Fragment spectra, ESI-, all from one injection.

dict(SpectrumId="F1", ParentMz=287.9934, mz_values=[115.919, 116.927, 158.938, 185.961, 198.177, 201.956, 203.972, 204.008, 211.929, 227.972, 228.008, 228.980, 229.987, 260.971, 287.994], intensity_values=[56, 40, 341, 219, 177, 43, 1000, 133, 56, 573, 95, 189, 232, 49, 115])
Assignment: Reads as inorganic or metal-containing ion. Estimated probability 0.80. The spectrum may be mixed. It comes off at 12.5 min. Collision energy 30.

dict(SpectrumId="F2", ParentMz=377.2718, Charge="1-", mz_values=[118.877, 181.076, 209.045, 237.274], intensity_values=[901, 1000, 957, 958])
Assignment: Best ion formula, uncertain: C24H33N4-. Much of the strong signal is not assigned to this ion. It comes off at 12.6 min. Collision energy 30.

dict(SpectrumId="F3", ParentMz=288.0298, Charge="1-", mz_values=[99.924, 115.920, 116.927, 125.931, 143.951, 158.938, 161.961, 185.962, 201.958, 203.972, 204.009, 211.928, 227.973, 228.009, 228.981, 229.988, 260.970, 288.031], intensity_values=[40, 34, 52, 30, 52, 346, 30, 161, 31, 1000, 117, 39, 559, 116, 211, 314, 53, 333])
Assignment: Reads as inorganic or metal-containing ion. Estimated probability 0.80. It comes off at 12.6 min. Collision energy 30.

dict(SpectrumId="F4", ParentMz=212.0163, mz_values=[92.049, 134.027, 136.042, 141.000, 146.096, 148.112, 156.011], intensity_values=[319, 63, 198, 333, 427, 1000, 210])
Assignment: Unknown. The spectrum may be mixed. It comes off at 12.6 min. Collision energy 30.

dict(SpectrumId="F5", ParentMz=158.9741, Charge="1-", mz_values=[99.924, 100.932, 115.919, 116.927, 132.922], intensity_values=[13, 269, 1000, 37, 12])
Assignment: Reads as inorganic or metal-containing ion. Estimated probability 0.80. It comes off at 12.6 min. Collision energy 30.

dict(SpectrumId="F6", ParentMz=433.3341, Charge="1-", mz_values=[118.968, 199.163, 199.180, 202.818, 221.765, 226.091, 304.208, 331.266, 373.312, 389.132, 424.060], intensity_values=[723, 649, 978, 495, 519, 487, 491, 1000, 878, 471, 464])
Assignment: Best ion formula, uncertain: C27H45O4-. A better scan would help confirm this. Much of the strong signal is not assigned to this ion. It comes off at 12.6 min. Collision energy 30.

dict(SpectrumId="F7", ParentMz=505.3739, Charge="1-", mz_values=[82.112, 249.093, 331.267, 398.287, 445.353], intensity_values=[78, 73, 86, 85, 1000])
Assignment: Best ion formula, uncertain: C27H53O8-. A better scan would help confirm this. It comes off at 12.6 min. Collision energy 30.

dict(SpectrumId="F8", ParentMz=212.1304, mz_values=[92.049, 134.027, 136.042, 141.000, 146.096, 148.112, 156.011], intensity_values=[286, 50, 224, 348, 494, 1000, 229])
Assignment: Neutral losses: CH2O2 + H2O to 148.112. The spectrum may be mixed. It comes off at 12.6 min. Collision energy 30.

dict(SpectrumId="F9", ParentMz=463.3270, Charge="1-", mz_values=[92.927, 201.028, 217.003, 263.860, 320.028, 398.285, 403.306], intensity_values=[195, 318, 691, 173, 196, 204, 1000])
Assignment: Best ion formula, uncertain: C24H47O8-. A better scan would help confirm this. Much of the strong signal is not assigned to this ion. It comes off at 12.6 min. Collision energy 30.

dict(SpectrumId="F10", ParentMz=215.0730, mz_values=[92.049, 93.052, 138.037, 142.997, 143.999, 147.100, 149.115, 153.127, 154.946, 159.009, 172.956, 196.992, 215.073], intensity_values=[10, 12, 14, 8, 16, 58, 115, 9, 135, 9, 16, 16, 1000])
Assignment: Not annotated. It comes off at 12.6 min. Collision energy 30.

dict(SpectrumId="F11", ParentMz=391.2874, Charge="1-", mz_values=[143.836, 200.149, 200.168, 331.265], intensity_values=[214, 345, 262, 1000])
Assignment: Best ion formula, uncertain: C24H39O4-. A better scan would help confirm this. It comes off at 12.6 min. Collision energy 30.

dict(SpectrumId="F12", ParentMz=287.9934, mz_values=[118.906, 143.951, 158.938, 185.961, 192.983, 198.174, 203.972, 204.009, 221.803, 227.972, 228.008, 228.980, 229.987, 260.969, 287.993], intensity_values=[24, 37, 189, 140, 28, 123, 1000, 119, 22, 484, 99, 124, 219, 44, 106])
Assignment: Reads as inorganic or metal-containing ion. Estimated probability 0.80. The spectrum may be mixed. It comes off at 12.6 min. Collision energy 30.

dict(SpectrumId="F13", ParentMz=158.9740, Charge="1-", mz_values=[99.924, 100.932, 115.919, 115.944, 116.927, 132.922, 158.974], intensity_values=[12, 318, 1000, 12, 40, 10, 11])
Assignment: Reads as inorganic or metal-containing ion. Estimated probability 0.80. It comes off at 12.6 min. Collision energy 30.

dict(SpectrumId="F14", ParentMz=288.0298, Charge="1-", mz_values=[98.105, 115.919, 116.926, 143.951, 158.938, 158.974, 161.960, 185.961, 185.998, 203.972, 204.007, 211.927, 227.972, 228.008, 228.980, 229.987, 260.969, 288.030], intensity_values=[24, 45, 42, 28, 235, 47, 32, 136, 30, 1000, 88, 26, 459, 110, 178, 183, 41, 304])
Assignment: Reads as inorganic or metal-containing ion. Estimated probability 0.80. It comes off at 12.6 min. Collision energy 30.

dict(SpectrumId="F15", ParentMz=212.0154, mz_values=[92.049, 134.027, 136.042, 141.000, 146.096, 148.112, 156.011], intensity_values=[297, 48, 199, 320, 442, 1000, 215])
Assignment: Unassigned. The spectrum may be mixed. It comes off at 12.6 min. Collision energy 30.

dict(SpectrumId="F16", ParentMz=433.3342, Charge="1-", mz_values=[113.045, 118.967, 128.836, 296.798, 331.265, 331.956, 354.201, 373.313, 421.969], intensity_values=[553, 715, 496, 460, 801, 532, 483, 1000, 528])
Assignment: Best ion formula, uncertain: C27H45O4-. A better scan would help confirm this. Much of the strong signal is not assigned to this ion. It comes off at 12.6 min. Collision energy 30.

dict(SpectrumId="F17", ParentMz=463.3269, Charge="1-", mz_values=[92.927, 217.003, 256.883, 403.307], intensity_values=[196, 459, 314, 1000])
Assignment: Best ion formula, uncertain: C24H47O8-. A better scan would help confirm this. It comes off at 12.6 min. Collision energy 30.

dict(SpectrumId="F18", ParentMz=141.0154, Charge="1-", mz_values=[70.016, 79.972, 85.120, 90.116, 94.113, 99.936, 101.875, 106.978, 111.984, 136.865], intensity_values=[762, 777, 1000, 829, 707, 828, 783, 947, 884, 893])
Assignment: Reads as inorganic or metal-containing ion. Estimated probability 0.65. It comes off at 12.6 min. Collision energy 30.

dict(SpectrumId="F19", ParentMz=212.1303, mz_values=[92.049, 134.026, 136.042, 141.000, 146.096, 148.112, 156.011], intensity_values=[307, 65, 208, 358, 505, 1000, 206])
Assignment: Neutral losses: CH2O2 + H2O to 148.112. The spectrum may be mixed. It comes off at 12.6 min. Collision energy 30.

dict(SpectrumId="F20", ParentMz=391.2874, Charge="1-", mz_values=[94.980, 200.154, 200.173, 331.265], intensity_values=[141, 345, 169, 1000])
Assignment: Best ion formula, uncertain: C24H39O4-. It comes off at 12.6 min. Collision energy 30.

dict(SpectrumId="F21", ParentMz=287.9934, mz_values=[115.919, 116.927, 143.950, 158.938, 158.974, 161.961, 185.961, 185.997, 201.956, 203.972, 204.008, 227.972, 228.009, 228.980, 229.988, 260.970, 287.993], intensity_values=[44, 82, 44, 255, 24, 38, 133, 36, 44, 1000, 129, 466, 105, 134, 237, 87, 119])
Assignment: Reads as inorganic or metal-containing ion. Estimated probability 0.80. The spectrum may be mixed. It comes off at 12.6 min. Collision energy 30.

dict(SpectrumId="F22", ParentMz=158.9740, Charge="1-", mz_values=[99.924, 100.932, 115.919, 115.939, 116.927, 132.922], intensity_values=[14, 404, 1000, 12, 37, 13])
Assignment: Reads as inorganic or metal-containing ion. Estimated probability 0.80. It comes off at 12.6 min. Collision energy 30.

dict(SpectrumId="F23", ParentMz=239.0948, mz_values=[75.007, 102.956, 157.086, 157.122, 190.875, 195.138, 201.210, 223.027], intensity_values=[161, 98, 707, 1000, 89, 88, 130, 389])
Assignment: No annotation. It comes off at 12.6 min. Collision energy 30.

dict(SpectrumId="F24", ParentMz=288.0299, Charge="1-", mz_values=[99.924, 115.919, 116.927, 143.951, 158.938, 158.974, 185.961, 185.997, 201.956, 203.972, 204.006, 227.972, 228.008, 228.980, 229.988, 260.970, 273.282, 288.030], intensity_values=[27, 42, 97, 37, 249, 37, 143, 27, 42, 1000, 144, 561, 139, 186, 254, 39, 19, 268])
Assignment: Reads as inorganic or metal-containing ion. Estimated probability 0.80. It comes off at 12.6 min. Collision energy 30.

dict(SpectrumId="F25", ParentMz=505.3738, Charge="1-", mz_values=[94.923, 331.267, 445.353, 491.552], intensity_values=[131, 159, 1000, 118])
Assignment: Best ion formula, uncertain: C27H53O8-. A better scan would help confirm this. It comes off at 12.7 min. Collision energy 30.

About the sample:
Species: Homo sapiens
Acquired on: Thermo Q Exactive Plus Orbitrap
Method: CSH, negative mode
Time: time point 1
Material: jejunum lumen supernatant
This injection: factor: Time point 1
Title: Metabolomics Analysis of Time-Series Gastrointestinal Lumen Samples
